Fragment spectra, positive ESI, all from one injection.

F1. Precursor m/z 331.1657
strong (>30%): 331.166 [precursor] 191.118 [C11H15N2O+]
medium (5-30%): 313.154 237.123 [C12H17N2O3+ loss of C6H6O] 219.113 [C12H15N2O2+] 201.102 [C12H13N2O+] 177.102 [C10H13N2O+] 176.107 [C11H14NO+] 163.123 [C10H15N2+] 150.091 [C9H12NO+] 137.071 [C7H9N2O+] 109.076 [C6H9N2+] 86.097 [C5H12N+]
weak (<5%): 285.225 285.159 234.149 [C14H20NO2+ loss of C4H3NO2] 186.999 163.087 [C9H11N2O+] 159.058 142.086 [C7H12NO2+] 120.081 [C8H10N+] 116.071 [C5H10NO2+] 105.070 [C8H9+] 84.045 [C4H6NO+] 81.070 [C6H9+] 79.055 [C6H7+] 72.081 [C4H10N+] 70.066 [C4H8N+]
Assignment: Ion C18H23N2O4+, likely [M+H]+ of C18H22N2O4; structure open. Elutes at 9.1 min.

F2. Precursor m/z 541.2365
strong (>30%): 509.210 [C28H33N2O5S+ loss of CH4O] 491.199 [C28H31N2O4S+ loss of CH6O2] 187.112 [C13H15O+] 172.088 [C12H12O+•] 159.117 [C12H15+] 131.086 [C10H11+] 107.086 [C8H11+]
medium (5-30%): 425.152 [C23H25N2O4S+] 403.132 [C20H23N2O5S+] 401.117 [C20H21N2O5S+] 385.122 [C20H21N2O4S+] 373.121 [C19H21N2O4S+] 288.069 260.075 [C14H14NO2S+] 218.064 [C12H12NOS+] 169.101 [C13H13+] 159.081 [C11H11O+] 157.101 [C12H13+] 145.101 [C11H13+] 144.093 [C11H12+•] 129.070 [C10H9+] 119.086 [C9H11+] 117.070 [C9H9+] 109.065 [C7H9O+] 105.070 [C8H9+] 93.070 [C7H9+] 91.055 [C7H7+] 79.055 [C6H7+]
Assignment: Tentative composition C29H37N2O6S+. Elutes at 9.1 min.

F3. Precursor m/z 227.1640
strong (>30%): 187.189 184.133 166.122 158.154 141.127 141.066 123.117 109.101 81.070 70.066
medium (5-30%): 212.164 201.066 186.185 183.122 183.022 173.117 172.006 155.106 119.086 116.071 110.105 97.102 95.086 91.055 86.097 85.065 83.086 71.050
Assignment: Small ions: 173.117 C9H17O3+, 141.127 C9H17O+, 123.117 C9H15+, 109.101 C8H13+, 97.102 C7H13+, 95.086 C7H11+, 85.065 C5H9O+, 83.086 C6H11+, 81.070 C6H9+, 71.050 C4H7O+. Elutes at 9.1 min.

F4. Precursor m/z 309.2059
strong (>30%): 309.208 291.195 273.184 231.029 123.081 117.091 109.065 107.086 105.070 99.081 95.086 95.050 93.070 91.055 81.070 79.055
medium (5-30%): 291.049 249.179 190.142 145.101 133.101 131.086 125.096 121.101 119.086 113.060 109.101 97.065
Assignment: Precursor loses 2 H2O to 273.184. Small ions: 145.101 C11H13+, 133.101 C10H13+, 131.086 C10H11+, 125.096 C8H13O+, 123.081 C8H11O+, 121.101 C9H13+, 119.086 C9H11+, 117.091 C6H13O2+, 113.060 C6H9O2+, 109.101 C8H13+, 109.065 C7H9O+, 107.086 C8H11+, 105.070 C8H9+, 99.081 C6H11O+, 97.065 C6H9O+, 95.086 C7H11+, 95.050 C6H7O+, 93.070 C7H9+, 91.055 C7H7+, 81.070 C6H9+, 79.055 C6H7+. Elutes at 9.1 min.

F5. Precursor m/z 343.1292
strong (>30%): 343.129 [precursor] 325.118 [C18H17N2O4+ loss of H2O] 265.097 [C16H13N2O2+ loss of C2H6O3]
medium (5-30%): 325.038 283.107 255.113 [C15H15N2O2+ loss of C3H4O3] 247.086 [C16H11N2O+ loss of C2H8O4] 237.103 [C15H13N2O+] 235.087 [C15H11N2O+] 222.078 213.066 [C12H9N2O2+] 211.087 [C13H11N2O+] 185.071 [C11H9N2O+] 184.097 [C9H14NO3+] 178.122 151.039 [C8H7O3+] 116.071 [C5H10NO2+] 107.086 [C8H11+] 105.070 [C8H9+] 95.086 [C7H11+] 93.070 [C7H9+] 91.055 [C7H7+] 86.097 [C5H12N+] 81.070 [C6H9+] 70.066 [C4H8N+]
weak (<5%): 284.010 79.055 [C6H7+] 72.081 [C4H10N+]
Assignment: Tentative composition C18H19N2O5+. Elutes at 9.1 min.

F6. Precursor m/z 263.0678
strong (>30%): 151.075 [C9H11O2+] 123.081 [C8H11O+] 109.065 [C7H9O+] 105.070 [C8H9+] 95.086 [C7H11+]
medium (5-30%): 263.067 [precursor] 245.080 217.084 191.034 169.086 [C9H13O3+ loss of CH3O3P] 163.039 [C9H7O3+] 133.065 [C9H9O+] 121.065 [C8H9O+] 113.000 [CH6O4P+] 107.086 [C8H11+] 95.050 [C6H7O+] 93.070 [C7H9+] 91.055 [C7H7+] 81.070 [C6H9+] 79.055 [C6H7+]
weak (<5%): 201.090 199.075 189.090 161.060 120.081 103.055 81.034 [C5H5O+] 70.066
Assignment: Tentative composition C10H16O6P+. Elutes at 9.1 min.
Candidates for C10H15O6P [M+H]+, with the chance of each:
- COP1(=O)OCC2COC(=O)C2=C(C(C)C)O1 (13%)
- CCCC1=C2C(=O)OCC2COP(=O)(OC)O1 (3%)
- none of these (84%)

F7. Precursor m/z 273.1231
strong (>30%): 273.124 [precursor] 144.065 [C6H10NO3+] 86.097 [C5H12N+] 84.045 [C4H6NO+] 70.066 [C4H8N+]
medium (5-30%): 255.174 255.113 [C15H15N2O2+ loss of H2O] 228.065 [C13H10NO3+ loss of C2H7N] 227.118 [C14H15N2O+ loss of CH2O2] 213.102 [C13H13N2O+ loss of C2H4O2] 201.102 [C12H13N2O+ loss of C3H4O2] 185.107 [C12H13N2+ loss of C3H4O3] 162.055 [C9H8NO2+] 156.102 145.101 [C11H13+] 132.102 131.085 [C10H11+] 128.107 114.092 [C6H12NO+] 105.070 [C8H9+] 95.086 [C7H11+] 93.070 [C7H9+] 91.055 [C7H7+] 90.055 [C3H8NO2+] 85.065 [C5H9O+] 81.070 [C6H9+] 79.055 [C6H7+] 72.081 [C4H10N+]
Assignment: Tentative composition C15H17N2O3+. A better scan would help confirm this. Elutes at 9.1 min.

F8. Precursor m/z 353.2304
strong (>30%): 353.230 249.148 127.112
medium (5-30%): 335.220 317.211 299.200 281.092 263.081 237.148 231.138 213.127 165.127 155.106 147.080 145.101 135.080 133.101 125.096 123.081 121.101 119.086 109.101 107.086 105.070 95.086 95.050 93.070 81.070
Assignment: Precursor loses H2O to 335.220, 2 H2O to 317.211, 3 H2O to 299.200. Small ions: 165.127 C11H17O+, 155.106 C9H15O2+, 145.101 C11H13+, 135.080 C9H11O+, 133.101 C10H13+, 127.112 C8H15O+, 125.096 C8H13O+, 123.081 C8H11O+, 121.101 C9H13+, 119.086 C9H11+, 109.101 C8H13+, 107.086 C8H11+, 105.070 C8H9+, 95.086 C7H11+, 95.050 C6H7O+, 93.070 C7H9+, 81.070 C6H9+. Elutes at 9.1 min.

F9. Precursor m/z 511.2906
strong (>30%): 296.132 247.144 [C14H19N2O2+] 219.149 [C13H19N2O+] 124.076 [C7H10NO+] 120.081 [C8H10N+] 72.081 [C4H10N+]
medium (5-30%): 346.213 [C19H28N3O3+] 314.143 313.139 295.128 [C14H19N2O5+] 265.155 [C14H21N2O3+] 213.123 [C10H17N2O3+] 198.185 [C12H24NO+] 171.149 [C9H19N2O+] 166.086 [C9H12NO2+] 154.050 [C7H8NO3+] 142.086 [C7H12NO2+] 125.079 81.070 [C6H9+] 80.050 [C5H6N+]
weak (<5%): 493.316 223.069 214.127 199.189 172.060 [C7H10NO4+] 86.097 82.074 70.066 [C4H8N+]
Assignment: Ion C28H39N4O5+, likely [M+H]+ of C28H38N4O5; structure open. Elutes at 9.1 min.
Candidates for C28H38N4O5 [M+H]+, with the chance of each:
- Bilaid A, CC(C)C(NC(=O)C(N)Cc1ccccc1)C(=O)NC(C(=O)NC(Cc1ccccc1)C(=O)O)C(C)C (20%)
- CC(C)C(N)C(=O)NC(Cc1ccccc1)C(=O)NC(C(=O)NC(Cc1ccccc1)C(=O)O)C(C)C (in silico) (4%)
- none of these (76%)

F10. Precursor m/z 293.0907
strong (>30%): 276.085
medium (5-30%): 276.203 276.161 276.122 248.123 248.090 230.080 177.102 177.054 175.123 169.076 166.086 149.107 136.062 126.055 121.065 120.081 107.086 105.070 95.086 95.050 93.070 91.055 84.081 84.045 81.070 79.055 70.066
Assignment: Small ions: 149.107 C9H13N2+, 136.062 C5H6N5+, 126.055 C6H8NO2+, 121.065 C8H9O+, 120.081 C8H10N+, 107.086 C8H11+, 105.070 C8H9+, 95.086 C7H11+, 95.050 C6H7O+, 93.070 C7H9+, 91.055 C7H7+, 84.081 C5H10N+, 84.045 C4H6NO+, 81.070 C6H9+, 79.055 C6H7+, 70.066 C4H8N+. Elutes at 9.1 min.

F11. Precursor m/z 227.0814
strong (>30%): 213.066 [C12H9N2O2+ loss of CH2] 185.071 [C11H9N2O+ loss of C2H2O]
medium (5-30%): 227.081 [precursor]
weak (<5%): 185.173 167.060 140.049 109.101
Assignment: [M+H]+ of C13H10N2O2; best candidate, uncertain: methyl 9H-pyrido[3,4-b]indole-3-carboxylate, COC(=O)c1cc2c(cn1)[nH]c1ccccc12. Elutes at 9.1 min.
Candidates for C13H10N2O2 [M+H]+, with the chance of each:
- methyl 9H-pyrido[3,4-b]indole-3-carboxylate, COC(=O)c1cc2c(cn1)[nH]c1ccccc12 (63%)
- COC(=O)c1nccc2c1[nH]c1ccccc12 (12%)
- none of these (25%)

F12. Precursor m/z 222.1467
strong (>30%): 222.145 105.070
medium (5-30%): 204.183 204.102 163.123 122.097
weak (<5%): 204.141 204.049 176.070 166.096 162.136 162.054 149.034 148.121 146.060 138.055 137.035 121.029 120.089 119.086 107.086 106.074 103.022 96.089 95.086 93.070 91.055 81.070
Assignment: Small ions: 163.123 C10H15N2+, 95.086 C7H11+, 81.070 C6H9+. Elutes at 9.2 min.

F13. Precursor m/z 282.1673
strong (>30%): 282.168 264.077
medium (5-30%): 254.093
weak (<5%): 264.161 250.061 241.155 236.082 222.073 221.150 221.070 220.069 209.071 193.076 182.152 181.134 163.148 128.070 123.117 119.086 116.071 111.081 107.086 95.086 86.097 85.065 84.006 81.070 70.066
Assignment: Small ions: 86.097 C5H12N+, 85.065 C5H9O+. Elutes at 9.2 min.

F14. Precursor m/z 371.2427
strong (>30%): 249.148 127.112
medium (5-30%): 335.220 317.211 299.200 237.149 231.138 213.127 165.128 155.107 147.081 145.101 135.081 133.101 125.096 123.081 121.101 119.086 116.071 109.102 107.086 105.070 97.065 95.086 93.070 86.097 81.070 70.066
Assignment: Precursor loses 3 H2O to 317.211. Small ions: 165.128 C11H17O+, 155.107 C9H15O2+, 145.101 C11H13+, 135.081 C9H11O+, 133.101 C10H13+, 127.112 C8H15O+, 125.096 C8H13O+, 123.081 C8H11O+, 121.101 C9H13+, 119.086 C9H11+, 116.071 C5H10NO2+, 109.102 C8H13+, 107.086 C8H11+, 105.070 C8H9+, 97.065 C6H9O+, 95.086 C7H11+, 93.070 C7H9+, 86.097 C5H12N+, 81.070 C6H9+, 70.066 C4H8N+. Elutes at 9.2 min.

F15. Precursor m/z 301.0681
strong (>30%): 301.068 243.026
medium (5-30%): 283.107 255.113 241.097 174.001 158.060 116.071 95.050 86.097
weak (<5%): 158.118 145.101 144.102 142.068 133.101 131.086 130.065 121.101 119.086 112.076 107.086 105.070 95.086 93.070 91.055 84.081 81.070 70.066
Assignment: Small ions: 145.101 C11H13+, 144.102 C7H14NO2+, 133.101 C10H13+, 131.086 C10H11+, 130.065 C9H8N+, 119.086 C9H11+, 116.071 C5H10NO2+, 112.076 C6H10NO+, 107.086 C8H11+, 105.070 C8H9+, 95.086 C7H11+, 95.050 C6H7O+, 93.070 C7H9+, 91.055 C7H7+, 86.097 C5H12N+, 84.081 C5H10N+, 81.070 C6H9+, 70.066 C4H8N+. Elutes at 9.2 min.

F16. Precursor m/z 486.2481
strong (>30%): 455.225 437.215 188.115 187.112 [C13H15O+] 173.092 172.088 [C12H12O+•] 160.120 159.117 [C12H15+] 131.086 [C10H11+] 107.086 [C8H11+]
medium (5-30%): 347.131 170.105 169.101 [C13H13+] 159.081 [C11H11O+] 145.098 145.065 [C10H9O+] 144.093 [C11H12+•] 132.089 119.086 [C9H11+] 117.070 [C9H9+] 110.060 [C6H8NO+] 108.089 105.070 [C8H9+] 95.050 [C6H7O+] 93.070 [C7H9+] 91.055 [C7H7+] 86.097 [C5H12N+] 79.055 [C6H7+]
Assignment: Tentative composition C27H36NO7+. Elutes at 9.2 min.

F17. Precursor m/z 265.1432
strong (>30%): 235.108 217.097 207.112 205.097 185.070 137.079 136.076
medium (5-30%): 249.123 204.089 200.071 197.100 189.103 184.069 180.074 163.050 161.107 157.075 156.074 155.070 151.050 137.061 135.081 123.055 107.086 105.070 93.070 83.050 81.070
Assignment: Composition C15H21O4+; not identified further. A better scan would help confirm this. Much of the strong signal is not assigned to this ion. Elutes at 9.2 min.

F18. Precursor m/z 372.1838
strong (>30%): 336.254 161.133 [C12H17+] 138.022 [C3H8NO3S+] 133.101 [C10H13+] 123.117 [C9H15+] 120.996 [C3H5O3S+] 119.086 [C9H11+] 109.102 [C8H13+] 105.070 [C8H9+] 95.086 [C7H11+] 81.070 [C6H9+]
medium (5-30%): 372.183 [precursor] 354.264 318.242 235.169 [C15H23O2+] 189.164 [C14H21+] 159.117 [C12H15+] 152.037 [C4H10NO3S+] 147.117 [C11H15+] 135.117 [C10H15+] 121.101 [C9H13+] 107.086 [C8H11+] 100.040 [C4H6NO2+] 93.070 [C7H9+] 91.055 [C7H7+] 86.097 [C5H12N+] 79.055 [C6H7+] 70.066 [C4H8N+]
Assignment: Tentative composition C18H30NO5S+. Another ion of the same compound would help confirm this. Elutes at 9.2 min.

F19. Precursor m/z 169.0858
strong (>30%): 153.091 125.096 [C8H13O+ loss of CO2] 107.086 [C8H11+ loss of CH2O3] 99.081 [C6H11O+ loss of C3H2O2] 83.013 [C4H3O2+ loss of C5H10O] 81.070 [C6H9+ loss of C3H4O3] 71.086 [C5H11+ loss of C4H2O3]
medium (5-30%): 156.093 153.127 143.086 129.070 128.062 111.081 [C7H11O+ loss of C2H2O2] 111.044 [C6H7O2+ loss of C3H6O] 109.101 101.060 [C5H9O2+ loss of C4H4O] 101.024 [C4H5O3+ loss of C5H8] 99.045 [C5H7O2+ loss of C4H6O] 97.102 [C7H13+ loss of C2O3] 97.065 [C6H9O+ loss of C3H4O2] 95.086 [C7H11+ loss of C2H2O3] 93.070 [C7H9+ loss of C2H4O3] 91.055 [C7H7+ loss of C2H6O3] 86.097 83.086 [C6H11+ loss of C3H2O3] 83.050 [C5H7O+ loss of C4H6O2] 79.055 [C6H7+ loss of C3H6O3] 71.050 [C4H7O+ loss of C5H6O2]
Assignment: Ion C9H13O3+, likely [M+H]+ of C9H12O3; structure open. Elutes at 9.2 min.

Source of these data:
Species: Streptomyces scabies
MS platform: Q Exactive
Study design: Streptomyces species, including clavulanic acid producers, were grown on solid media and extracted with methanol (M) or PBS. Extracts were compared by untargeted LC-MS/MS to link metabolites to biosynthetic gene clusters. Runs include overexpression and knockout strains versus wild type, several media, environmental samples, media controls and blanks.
This injection: genotype: knockout; medium: MYM; extract: methanol
Study: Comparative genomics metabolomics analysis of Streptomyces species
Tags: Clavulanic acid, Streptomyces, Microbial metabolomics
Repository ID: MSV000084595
